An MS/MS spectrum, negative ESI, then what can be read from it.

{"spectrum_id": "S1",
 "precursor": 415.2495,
 "peakList": [[233.1182, 100, "C14H17O3-"], [371.2596, 73, "C24H35O3- (loss of CO2)"], [337.2184, 56, "C23H29O2- (loss of C2H6O3)"], [165.0556, 34, "C9H9O3-"], [121.0656, 33, "C8H9O-"], [59.0138, 27, "C2H3O2-"], [77.0067, 27], [89.0243, 21, "C3H5O3-"], [327.2693, 17, "C23H35O- (loss of C2O4)"], [299.2736, 10, "C22H35-"], [101.0242, 9, "C4H5O3-"], [279.2326, 8, "C18H31O2-"], [71.0136, 7, "C3H3O2-"], [179.0347, 6, "C9H7O4-"], [158.0103, 5], [165.9370, 5], [113.0241, 5, "C5H5O3-"], [125.0242, 5, "C6H5O3-"]]}
Annotation: [M-H]- of C25H36O5; best candidate, uncertain: manoalide, CC(=CCCC1=CCC(C2=CC(=O)OC2O)OC1O)CCC1=C(C)CCCC1(C)C. Likely class: Prenol lipids. CE 27.5.
Candidates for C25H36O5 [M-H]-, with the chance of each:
manoalide, CC(=CCCC1=CCC(C2=CC(=O)OC2O)OC1O)CCC1=C(C)CCCC1(C)C, p=50%
CC1=C(CCC2=CCC(C3=CC(=O)OC3O)OC2O)C2(C)CCCC(C)(C)C2CC1, p=12%
CC1CCC23CC2(C)CCCC3C1(C)CCC1=CCC(C2=CC(=O)OC2O)OC1O, p=7%
CC1(C)CCCC2(C)C1CCC1(C)C(C=CC3=CC(=O)OC3O)C(C(=O)O)CCC12, p=3%
none of these, p=28%

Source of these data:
Species named by the depositors: Coptis chinensis
Instrument: Q Exactive
Data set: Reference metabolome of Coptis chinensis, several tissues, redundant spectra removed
